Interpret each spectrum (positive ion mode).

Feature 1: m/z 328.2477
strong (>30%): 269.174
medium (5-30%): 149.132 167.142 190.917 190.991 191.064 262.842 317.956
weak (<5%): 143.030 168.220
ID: Ion formula C18H34NO4+; adduct and structure open. This scan alone may not settle the call. tR 8.6 min.
Annotated peaks: m/z 149.132 C11H17+; m/z 167.142 C11H19O+; m/z 269.174 C15H25O4+ (C3H9N lost)

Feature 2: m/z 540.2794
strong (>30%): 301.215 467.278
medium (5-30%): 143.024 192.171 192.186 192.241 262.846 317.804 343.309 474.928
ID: Tentative composition C27H42NO10+. tR 9.9 min.
Annotated peaks: m/z 301.215 C20H29O2+

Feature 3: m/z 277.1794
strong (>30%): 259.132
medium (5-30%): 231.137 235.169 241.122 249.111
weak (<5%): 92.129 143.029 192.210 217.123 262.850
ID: Tentative composition C17H25O3+. This scan alone may not settle the call. Much of the strong signal is not assigned to this ion. tR 9.6 min.

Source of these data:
Organism or sample type: Homo sapiens
Acquired on: LTQ Orbitrap
Study design: Postprandial urine metabolomics in a randomized, single-blinded, two-arm trial of bilberry (Vaccinium myrtillus) and blueberry (Vaccinium corymbosum) supplements. Urine was collected at baseline and several times after intake to follow metabolite kinetics. The data were used to test feature-based molecular networking with nutrition-specific spectral libraries.
Time: 0 min
Material: urine
Method: positive ionization, DDA, LTQ Orbitrap
Treatment: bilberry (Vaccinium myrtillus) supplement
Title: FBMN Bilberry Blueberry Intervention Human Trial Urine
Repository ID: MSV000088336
